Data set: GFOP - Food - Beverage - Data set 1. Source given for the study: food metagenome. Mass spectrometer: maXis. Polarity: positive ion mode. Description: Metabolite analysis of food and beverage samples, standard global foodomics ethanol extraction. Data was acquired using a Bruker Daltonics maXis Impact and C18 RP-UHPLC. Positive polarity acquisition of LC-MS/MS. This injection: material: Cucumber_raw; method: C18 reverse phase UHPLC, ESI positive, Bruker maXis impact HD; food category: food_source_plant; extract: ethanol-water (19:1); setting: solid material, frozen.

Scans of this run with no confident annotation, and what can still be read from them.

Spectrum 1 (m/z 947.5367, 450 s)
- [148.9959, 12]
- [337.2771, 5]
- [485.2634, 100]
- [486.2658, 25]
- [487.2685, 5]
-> Best ion formula, uncertain: C46H86NaO14P2+. (p = 0.85)

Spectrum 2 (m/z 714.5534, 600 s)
- [233.2277, 5] C17H29+
- [245.2259, 5] C18H29+
- [250.2522, 12] C17H32N+
- [262.2529, 100] C18H32N+
- [263.2559, 20]
- [272.2588, 4] C16H34NO2+
- [280.2640, 13] C18H34NO+
- [516.4777, 22] C34H62NO2+
- [517.4830, 11]
- [518.4869, 6]
- [534.4894, 17] C34H64NO3+
- [535.4955, 7]
- [575.5056, 5] C37H67O4+
- [696.5408, 6] C40H74NO8+
-> Tentatively the lipid HexCer 34:2;O3 (C40H75NO9, [M+H]+). (p = 0.53)

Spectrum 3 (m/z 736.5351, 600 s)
- [203.0551, 3] C8H11O6+
- [277.1825, 12] C20H23N+•
- [278.1855, 3]
- [589.4464, 4]
- [736.5332, 100] C40H75NNaO9+ (precursor)
-> Tentatively the lipid HexCer 34:2;O3 (C40H75NO9, [M+Na]+). Another ion of the same compound would help confirm this. (p = 0.88)

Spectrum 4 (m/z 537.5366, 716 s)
- [281.2962, 15] C18H37N2+
- [282.2791, 100] C18H36NO+
- [283.2818, 18]
- [299.3060, 24] C18H39N2O+
- [300.3101, 10]
- [537.5394, 6] C34H69N2O2+ (precursor)
-> [M+H]+ of C34H68N2O2; a weak lead is N-[2-(hexadecanoylamino)ethyl]hexadecanamide, CCCCCCCCCCCCCCCC(=O)NCCNC(=O)CCCCCCCCCCCCCCC or something close to it. (p = 0.68).
Possible structures for C34H68N2O2 [M+H]+ (probability): N-[2-(hexadecanoylamino)ethyl]hexadecanamide, CCCCCCCCCCCCCCCC(=O)NCCNC(=O)CCCCCCCCCCCCCCC (68%); not listed (32%)

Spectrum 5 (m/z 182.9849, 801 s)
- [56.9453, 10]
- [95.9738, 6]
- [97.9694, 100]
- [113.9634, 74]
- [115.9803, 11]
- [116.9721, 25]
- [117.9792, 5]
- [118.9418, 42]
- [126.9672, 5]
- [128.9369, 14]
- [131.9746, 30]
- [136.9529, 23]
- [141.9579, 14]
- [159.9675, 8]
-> Likely inorganic or metal-containing ion. (p = 0.80)
